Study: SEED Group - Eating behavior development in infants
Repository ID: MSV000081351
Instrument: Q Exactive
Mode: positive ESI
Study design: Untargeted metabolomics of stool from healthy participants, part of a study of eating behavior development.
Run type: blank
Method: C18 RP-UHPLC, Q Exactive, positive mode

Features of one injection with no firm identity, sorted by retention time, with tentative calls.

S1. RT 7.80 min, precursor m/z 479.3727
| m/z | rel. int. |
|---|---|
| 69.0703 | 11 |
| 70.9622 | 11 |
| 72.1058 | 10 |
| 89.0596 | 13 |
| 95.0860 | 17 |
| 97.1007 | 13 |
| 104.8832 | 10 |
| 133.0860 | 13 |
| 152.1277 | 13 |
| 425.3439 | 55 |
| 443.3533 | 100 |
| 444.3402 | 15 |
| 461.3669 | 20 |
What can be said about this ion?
Ion C29H51O5+, likely [M+H]+ of C29H50O5; structure open. Likely class: Steroids and steroid derivatives.
Peaks: m/z 443.3533 C29H47O3+ loss of 2 H2O; m/z 97.1007 C7H13+; m/z 95.0860 C7H11+; m/z 69.0703 C5H9+

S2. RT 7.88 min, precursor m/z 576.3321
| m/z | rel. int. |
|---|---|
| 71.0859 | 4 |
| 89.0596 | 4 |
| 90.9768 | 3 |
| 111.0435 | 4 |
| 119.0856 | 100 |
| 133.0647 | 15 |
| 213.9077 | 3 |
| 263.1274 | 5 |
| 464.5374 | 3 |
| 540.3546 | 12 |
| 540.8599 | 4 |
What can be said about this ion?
Mass differences fit HCl to 540.3546. By mass alone: 119.0856 C9H11+. Tentative formulas, best first: C35H46NO6+, score 0.46. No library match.

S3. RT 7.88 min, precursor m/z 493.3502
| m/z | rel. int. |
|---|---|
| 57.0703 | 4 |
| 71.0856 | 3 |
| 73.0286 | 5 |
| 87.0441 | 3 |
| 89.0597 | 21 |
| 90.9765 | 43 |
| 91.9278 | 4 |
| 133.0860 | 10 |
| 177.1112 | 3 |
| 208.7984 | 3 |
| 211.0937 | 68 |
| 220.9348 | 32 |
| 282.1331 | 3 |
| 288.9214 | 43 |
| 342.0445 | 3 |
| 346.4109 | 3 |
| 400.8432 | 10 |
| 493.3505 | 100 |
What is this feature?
Ion C27H50NaO6+, likely [M+Na]+ of C27H50O6; structure open.

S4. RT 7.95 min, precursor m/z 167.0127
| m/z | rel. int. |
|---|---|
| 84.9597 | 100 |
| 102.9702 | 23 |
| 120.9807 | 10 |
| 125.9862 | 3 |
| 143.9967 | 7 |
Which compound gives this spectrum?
Likely calcium adduct ion: CaC5H7N2O2+.

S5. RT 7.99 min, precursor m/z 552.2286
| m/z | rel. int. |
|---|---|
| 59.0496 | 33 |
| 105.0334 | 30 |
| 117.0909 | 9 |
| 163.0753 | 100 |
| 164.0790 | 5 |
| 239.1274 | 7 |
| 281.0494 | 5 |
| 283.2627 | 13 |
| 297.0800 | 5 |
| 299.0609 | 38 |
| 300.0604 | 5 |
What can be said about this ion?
By mass alone: 117.0909 C6H13O2+, 59.0496 C3H7O+. Formula: undetermined. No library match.

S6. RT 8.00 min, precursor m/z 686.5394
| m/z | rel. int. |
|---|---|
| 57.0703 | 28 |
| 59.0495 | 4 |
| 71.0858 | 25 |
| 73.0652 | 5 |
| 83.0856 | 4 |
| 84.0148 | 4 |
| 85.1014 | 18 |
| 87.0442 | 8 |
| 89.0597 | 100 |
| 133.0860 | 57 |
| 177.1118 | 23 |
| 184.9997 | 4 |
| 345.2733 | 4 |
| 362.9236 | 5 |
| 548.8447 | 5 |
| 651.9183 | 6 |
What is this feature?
[M+NH4]+ of C35H72O11; a weak lead is CCCCCCCCCCCCCCCOCCOCCOCCOCCOCCOCCOCCOCCOCCOCCO or something close to it. Likely class: Organooxygen compounds.
Structure candidates for C35H72O11 [M+NH4]+, most likely first: 0.40 CCCCCCCCCCCCCCCOCCOCCOCCOCCOCCOCCOCCOCCOCCOCCO; 0.60 not listed
Peaks: m/z 177.1118 C8H17O4+; m/z 133.0860 C6H13O3+; m/z 89.0597 C4H9O2+; m/z 87.0442 C4H7O2+; m/z 85.1014 C6H13+; m/z 73.0652 C4H9O+; m/z 71.0858 C5H11+; m/z 57.0703 C4H9+

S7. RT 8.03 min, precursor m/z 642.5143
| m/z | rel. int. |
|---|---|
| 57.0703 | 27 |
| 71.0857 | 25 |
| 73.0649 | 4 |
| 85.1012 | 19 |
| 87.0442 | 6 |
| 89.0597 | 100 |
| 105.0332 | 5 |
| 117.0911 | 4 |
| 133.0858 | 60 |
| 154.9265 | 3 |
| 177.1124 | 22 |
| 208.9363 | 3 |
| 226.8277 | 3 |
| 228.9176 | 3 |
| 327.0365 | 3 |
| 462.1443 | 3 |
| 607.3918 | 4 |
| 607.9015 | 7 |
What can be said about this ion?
[M+NH4]+ of C33H68O10; a weak lead is CCCCCCCCCCCCCCCOCCOCCOCCOCCOCCOCCOCCOCCOCCO or something close to it. Likely class: Organooxygen compounds.
Structure candidates for C33H68O10 [M+NH4]+, most likely first: 0.58 CCCCCCCCCCCCCCCOCCOCCOCCOCCOCCOCCOCCOCCOCCO; 0.42 not listed
Peaks: m/z 177.1124 C8H17O4+; m/z 133.0858 C6H13O3+; m/z 105.0332 C7H5O+; m/z 89.0597 C4H9O2+; m/z 87.0442 C4H7O2+; m/z 85.1012 C6H13+; m/z 73.0649 C4H9O+; m/z 71.0857 C5H11+; m/z 57.0703 C4H9+

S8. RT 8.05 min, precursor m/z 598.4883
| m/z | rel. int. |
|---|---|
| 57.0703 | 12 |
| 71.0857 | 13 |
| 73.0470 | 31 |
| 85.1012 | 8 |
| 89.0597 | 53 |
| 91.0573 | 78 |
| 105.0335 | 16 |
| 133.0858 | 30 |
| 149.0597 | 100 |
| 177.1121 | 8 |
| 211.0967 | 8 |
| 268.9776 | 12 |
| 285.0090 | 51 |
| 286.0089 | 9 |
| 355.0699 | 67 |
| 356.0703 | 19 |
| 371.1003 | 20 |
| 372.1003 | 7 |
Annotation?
Best ion formula, uncertain: C31H68NO9+.

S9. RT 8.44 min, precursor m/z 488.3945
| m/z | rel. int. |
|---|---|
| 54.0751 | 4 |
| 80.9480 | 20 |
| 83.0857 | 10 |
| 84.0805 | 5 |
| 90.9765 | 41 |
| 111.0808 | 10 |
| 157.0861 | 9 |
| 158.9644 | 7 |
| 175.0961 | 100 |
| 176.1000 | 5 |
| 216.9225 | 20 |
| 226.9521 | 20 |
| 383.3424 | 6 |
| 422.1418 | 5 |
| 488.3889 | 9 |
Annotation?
Best ion formula, uncertain: C27H54NO6+.
Peaks: m/z 488.3889 C27H54NO6+ (precursor); m/z 175.0961 C8H15O4+; m/z 157.0861 C8H13O3+; m/z 111.0808 C7H11O+; m/z 84.0805 C5H10N+; m/z 83.0857 C6H11+

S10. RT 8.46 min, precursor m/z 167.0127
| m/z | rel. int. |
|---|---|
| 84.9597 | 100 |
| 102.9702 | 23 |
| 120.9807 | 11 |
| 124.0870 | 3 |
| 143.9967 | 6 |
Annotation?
Likely calcium adduct ion: CaC5H7N2O2+.

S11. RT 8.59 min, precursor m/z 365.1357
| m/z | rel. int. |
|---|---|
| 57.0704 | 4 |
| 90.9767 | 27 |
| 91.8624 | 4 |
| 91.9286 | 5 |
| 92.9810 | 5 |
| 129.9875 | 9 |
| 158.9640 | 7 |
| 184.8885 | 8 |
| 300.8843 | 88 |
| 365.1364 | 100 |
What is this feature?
The ion is C20H22NaO5+. This ion alone may not settle the call. Some main peaks are unassigned, so the spectrum may be mixed.

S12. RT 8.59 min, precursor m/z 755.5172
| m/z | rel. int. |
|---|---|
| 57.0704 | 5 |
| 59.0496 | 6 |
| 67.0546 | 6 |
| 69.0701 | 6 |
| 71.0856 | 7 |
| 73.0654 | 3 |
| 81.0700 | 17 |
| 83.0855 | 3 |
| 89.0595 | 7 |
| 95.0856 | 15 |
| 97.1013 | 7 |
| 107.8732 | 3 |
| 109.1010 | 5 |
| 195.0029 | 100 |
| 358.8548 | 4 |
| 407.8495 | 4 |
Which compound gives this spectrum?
By mass alone: 97.1013 C7H13+, 95.0856 C7H11+, 89.0595 C4H9O2+, 81.0700 C6H9+, 71.0856 C5H11+, 69.0701 C5H9+, 67.0546 C5H7+, 59.0496 C3H7O+, 57.0704 C4H9+. Formula: undetermined. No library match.

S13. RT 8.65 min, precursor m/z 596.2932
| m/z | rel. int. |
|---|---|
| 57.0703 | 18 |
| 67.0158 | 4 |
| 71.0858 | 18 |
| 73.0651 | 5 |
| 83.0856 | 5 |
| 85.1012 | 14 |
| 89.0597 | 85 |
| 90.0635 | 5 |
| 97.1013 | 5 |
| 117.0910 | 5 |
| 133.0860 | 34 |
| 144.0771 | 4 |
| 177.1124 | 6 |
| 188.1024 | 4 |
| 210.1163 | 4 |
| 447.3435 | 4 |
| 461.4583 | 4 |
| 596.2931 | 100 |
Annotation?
By mass alone: 144.0771 C5H10N3O2+, 133.0860 C6H13O3+, 117.0910 C6H13O2+, 97.1013 C7H13+, 89.0597 C4H9O2+, 85.1012 C6H13+, 83.0856 C6H11+, 73.0651 C4H9O+, 71.0858 C5H11+, 57.0703 C4H9+. Possible markers: 133.0860 (polyethylene glycol unit), 89.0597 (polyethylene glycol unit). Formula: undetermined. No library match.

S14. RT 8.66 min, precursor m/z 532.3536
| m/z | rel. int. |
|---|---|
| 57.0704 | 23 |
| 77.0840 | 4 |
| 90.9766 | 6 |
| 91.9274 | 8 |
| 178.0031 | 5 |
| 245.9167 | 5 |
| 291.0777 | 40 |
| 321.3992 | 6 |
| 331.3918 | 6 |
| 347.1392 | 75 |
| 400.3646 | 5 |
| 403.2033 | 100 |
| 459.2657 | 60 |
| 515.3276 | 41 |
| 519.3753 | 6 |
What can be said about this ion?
Mass differences fit NH3 to 515.3276. By mass alone: 57.0704 C4H9+. Formula: undetermined. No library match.

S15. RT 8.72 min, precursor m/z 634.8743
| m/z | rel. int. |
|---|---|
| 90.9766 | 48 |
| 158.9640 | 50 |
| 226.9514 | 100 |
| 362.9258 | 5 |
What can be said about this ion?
Likely inorganic or metal-containing ion.

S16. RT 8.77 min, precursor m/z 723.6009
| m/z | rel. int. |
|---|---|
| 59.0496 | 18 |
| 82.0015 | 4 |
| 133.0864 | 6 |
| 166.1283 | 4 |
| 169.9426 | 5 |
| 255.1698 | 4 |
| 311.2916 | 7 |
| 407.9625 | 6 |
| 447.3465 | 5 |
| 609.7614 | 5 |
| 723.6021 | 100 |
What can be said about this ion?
By mass alone: 133.0864 C6H13O3+, 59.0496 C3H7O+. Possible markers: 133.0864 (polyethylene glycol unit). Formula: undetermined. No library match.

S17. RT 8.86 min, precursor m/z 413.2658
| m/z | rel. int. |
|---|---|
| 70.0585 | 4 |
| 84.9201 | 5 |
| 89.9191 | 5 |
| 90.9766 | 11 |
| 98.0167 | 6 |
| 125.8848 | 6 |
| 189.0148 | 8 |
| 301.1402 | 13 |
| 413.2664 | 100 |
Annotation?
[M+Na]+ of C24H38O4; a weak lead is Dioctyl Phthalate, CCCCCCCCOC(=O)c1ccccc1C(=O)OCCCCCCCC or something close to it.

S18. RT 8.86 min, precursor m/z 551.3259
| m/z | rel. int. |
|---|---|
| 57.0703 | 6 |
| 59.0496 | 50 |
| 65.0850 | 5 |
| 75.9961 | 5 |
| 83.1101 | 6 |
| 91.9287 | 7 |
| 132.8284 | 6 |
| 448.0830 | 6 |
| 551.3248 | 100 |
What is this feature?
By mass alone: 59.0496 C3H7O+, 57.0703 C4H9+. Formula: undetermined. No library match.

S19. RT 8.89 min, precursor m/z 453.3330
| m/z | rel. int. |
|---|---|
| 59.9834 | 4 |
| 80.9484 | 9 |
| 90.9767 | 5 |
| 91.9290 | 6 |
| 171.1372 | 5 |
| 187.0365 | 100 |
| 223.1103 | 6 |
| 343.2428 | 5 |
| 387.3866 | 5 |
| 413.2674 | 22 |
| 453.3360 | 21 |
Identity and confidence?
Tentative formulas, best first: C23H50O6P+, score 0.20. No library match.

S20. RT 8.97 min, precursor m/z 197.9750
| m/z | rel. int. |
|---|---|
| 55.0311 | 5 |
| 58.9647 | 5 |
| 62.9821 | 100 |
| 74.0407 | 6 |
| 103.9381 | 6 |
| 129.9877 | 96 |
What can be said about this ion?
Likely inorganic or metal-containing ion.

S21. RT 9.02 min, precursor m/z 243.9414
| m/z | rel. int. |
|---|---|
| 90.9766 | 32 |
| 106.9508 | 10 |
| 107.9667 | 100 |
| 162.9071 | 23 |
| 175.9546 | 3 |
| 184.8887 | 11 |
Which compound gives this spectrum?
Likely inorganic or metal-containing ion.
